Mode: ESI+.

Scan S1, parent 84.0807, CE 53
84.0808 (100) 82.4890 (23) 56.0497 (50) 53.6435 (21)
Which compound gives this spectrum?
C5H10N+; most likely C5H9N as [M+H]+. No structure assigned. This scan alone may not settle the call. The spectrum may be mixed. It comes off at 31.0 min.
Structure candidates for C5H9N [M+H]+, most likely first: Pentanenitrile, CCCCC#N: 0.29 | 1,2,3,6-Tetrahydropyridine, C1=CCNCC1: 0.06 | 2-Methylbutyronitrile, CCC(C)C#N: 0.03 | something else: 0.62

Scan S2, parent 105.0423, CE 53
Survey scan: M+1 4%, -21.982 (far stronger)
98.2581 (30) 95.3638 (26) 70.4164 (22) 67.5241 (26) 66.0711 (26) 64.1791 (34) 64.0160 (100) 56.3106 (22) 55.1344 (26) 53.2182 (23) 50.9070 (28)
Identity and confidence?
Ion formula probably C4H6N2Na+. Much of the strong signal is not assigned to this ion. It comes off at 31.0 min.

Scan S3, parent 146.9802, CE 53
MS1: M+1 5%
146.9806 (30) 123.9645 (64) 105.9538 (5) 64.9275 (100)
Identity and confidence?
Reads as inorganic or metal-containing ion. It comes off at 31.0 min.

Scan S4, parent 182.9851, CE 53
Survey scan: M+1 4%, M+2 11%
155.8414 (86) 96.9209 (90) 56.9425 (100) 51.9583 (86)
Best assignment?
Reads as inorganic or metal-containing ion. It comes off at 31.0 min.

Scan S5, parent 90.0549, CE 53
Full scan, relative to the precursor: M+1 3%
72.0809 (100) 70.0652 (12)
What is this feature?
Ion formula probably C3H8NO2+. Much of the strong signal is not assigned to this ion. It comes off at 31.0 min.

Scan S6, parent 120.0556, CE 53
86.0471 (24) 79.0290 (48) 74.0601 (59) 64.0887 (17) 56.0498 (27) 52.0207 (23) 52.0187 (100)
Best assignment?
Ion formula C6H6N3+; adduct and structure open. The spectrum may be mixed. It comes off at 31.0 min.

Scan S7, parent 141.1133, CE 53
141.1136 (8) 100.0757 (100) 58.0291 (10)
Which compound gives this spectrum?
Ion formula probably C6H13N4+. This scan alone may not settle the call. It comes off at 31.1 min.

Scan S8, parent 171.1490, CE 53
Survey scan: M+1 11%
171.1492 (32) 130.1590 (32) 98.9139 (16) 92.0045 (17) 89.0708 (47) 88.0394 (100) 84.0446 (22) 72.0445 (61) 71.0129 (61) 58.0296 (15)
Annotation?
Ion formula C9H19N2O+; adduct and structure open. This scan alone may not settle the call. Much of the strong signal is not assigned to this ion. It comes off at 31.1 min.

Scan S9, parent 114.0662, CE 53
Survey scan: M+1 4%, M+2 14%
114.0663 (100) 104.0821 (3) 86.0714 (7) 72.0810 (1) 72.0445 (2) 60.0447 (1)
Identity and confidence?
Assigned ions: 86.0714 C3H8N3+, 72.0445 C3H6NO+, 60.0447 C2H6NO+. C4H8N3O+; most likely C4H7N3O as [M+H]+. No structure assigned. It comes off at 31.1 min.
Structure candidates for C4H7N3O [M+H]+, most likely first: Creatinine, Cn1cc(O)nc1N: 0.29 | something else: 0.71

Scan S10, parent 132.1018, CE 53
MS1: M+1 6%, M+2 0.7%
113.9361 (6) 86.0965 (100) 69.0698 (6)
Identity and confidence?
C6H14NO2+; most likely C6H13NO2 as [M+H]+. No structure assigned. Class: Carboxylic acids and derivatives. It comes off at 31.1 min.
Structure candidates for C6H13NO2 [M+H]+, most likely first: Leucine, CC(C)CC(N)C(=O)O: 0.34 | Isoleucine, CCC(C)C(N)C(=O)O: 0.08 | Norleucine, CCCCC(N)C(=O)O: 0.04 | something else: 0.54

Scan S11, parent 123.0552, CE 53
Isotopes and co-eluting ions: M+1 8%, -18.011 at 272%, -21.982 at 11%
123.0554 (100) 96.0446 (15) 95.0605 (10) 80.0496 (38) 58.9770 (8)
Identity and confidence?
Assigned ions: 96.0446 C5H6NO+, 95.0605 C5H7N2+, 80.0496 C5H6N+. [M+H]+ of C6H6N2O; best candidate, uncertain: Nicotinamide, NC(=O)c1cccnc1. Class: Pyridines and derivatives. It comes off at 31.1 min.
Structure candidates for C6H6N2O [M+H]+, most likely first: Nicotinamide, NC(=O)c1cccnc1: 0.70 | Isonicotinamide, NC(=O)c1ccncc1: 0.04 | something else: 0.26

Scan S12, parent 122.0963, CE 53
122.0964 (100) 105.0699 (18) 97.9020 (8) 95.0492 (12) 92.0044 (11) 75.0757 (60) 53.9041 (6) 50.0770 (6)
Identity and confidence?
Ion formula C8H12N+; adduct and structure open. This scan alone may not settle the call. The spectrum may be mixed. It comes off at 31.1 min.

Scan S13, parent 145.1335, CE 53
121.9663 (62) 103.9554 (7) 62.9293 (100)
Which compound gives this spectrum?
Ion formula C7H17N2O+; adduct and structure open. Another ion of the same compound would help confirm this. Much of the strong signal is not assigned to this ion. The spectrum may be mixed. It comes off at 31.1 min.

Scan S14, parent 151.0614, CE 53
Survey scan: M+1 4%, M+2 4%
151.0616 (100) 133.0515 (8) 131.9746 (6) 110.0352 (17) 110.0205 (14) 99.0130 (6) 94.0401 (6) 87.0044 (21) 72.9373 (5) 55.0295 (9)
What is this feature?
Fragment formulas: 110.0352 C4H4N3O+, 55.0295 C2H3N2+. Ion formula C6H7N4O+; adduct and structure open. It comes off at 31.1 min.

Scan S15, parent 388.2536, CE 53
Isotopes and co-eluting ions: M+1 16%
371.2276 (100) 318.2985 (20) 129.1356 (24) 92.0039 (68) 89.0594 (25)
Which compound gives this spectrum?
[M+NH4]+ of C16H34O9; best candidate, uncertain: Octaethylene glycol, OCCOCCOCCOCCOCCOCCOCCOCCO. This scan alone may not settle the call. It comes off at 31.2 min.
Structure candidates for C16H34O9 [M+NH4]+, most likely first: Octaethylene glycol, OCCOCCOCCOCCOCCOCCOCCOCCO: 0.69 | something else: 0.31

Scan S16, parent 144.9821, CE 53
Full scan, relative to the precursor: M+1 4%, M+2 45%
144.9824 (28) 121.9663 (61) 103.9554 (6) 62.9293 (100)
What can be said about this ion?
Reads as inorganic or metal-containing ion. It comes off at 31.2 min.

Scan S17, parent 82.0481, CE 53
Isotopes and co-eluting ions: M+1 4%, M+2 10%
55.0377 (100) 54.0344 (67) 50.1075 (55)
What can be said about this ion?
Ion formula C4H5N2+; adduct and structure open. What was isolated is the M+1 isotope of that ion. It comes off at 31.2 min.

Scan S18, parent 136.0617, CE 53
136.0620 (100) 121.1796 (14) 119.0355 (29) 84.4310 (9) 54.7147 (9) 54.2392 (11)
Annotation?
Ion formula C5H6N5+; adduct and structure open. This scan alone may not settle the call. The spectrum may be mixed. It comes off at 31.2 min.

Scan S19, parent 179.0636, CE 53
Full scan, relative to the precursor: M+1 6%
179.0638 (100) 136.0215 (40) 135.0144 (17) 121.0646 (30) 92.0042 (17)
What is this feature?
C9H11N2S+; most likely C9H10N2S as [M+H]+. No structure assigned. This scan alone may not settle the call. It comes off at 31.2 min.
Structure candidates, most likely first: N,N-dimethyl-1,3-benzothiazol-2-amine, CN(C)c1nc2ccccc2s1 as [M+H]+: 0.17 | N,N-dimethyl-1,3-benzothiazol-1-ium-1-amine, CN(C)[s+]1cnc2ccccc21 as [M]+: 0.05 | something else: 0.78

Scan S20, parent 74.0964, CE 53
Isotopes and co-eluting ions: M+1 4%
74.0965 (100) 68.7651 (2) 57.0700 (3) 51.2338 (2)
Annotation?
Ion formula C4H12N+; adduct and structure open. This scan alone may not settle the call. It comes off at 31.3 min.

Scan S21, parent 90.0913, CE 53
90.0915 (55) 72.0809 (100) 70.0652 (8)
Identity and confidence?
[M+H]+ of C4H11NO, probably Dimethylethanolamine, CN(C)CCO. Class: Organonitrogen compounds. The spectrum may be mixed. It comes off at 31.3 min.
Structure candidates for C4H11NO [M+H]+, most likely first: Dimethylethanolamine, CN(C)CCO: 0.77 | something else: 0.23

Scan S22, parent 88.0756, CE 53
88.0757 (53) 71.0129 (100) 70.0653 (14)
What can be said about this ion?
Ion formula C4H10NO+; adduct and structure open. This scan alone may not settle the call. Much of the strong signal is not assigned to this ion. The spectrum may be mixed. It comes off at 31.3 min.

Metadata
Sample origin: Mus musculus
Acquired on: Thermo Q Exactive Orbitrap
Sample metadata: time: 4 h after injection; treatment: intracerebroventricular leptin; dose: 3 µg per mouse; material: duodenum intestinal content; chromatography: HILIC; Merck SeQuant ZIC-HILIC (150 x 2.1 mm, 5 µm); sample source: Intestinal content
Project: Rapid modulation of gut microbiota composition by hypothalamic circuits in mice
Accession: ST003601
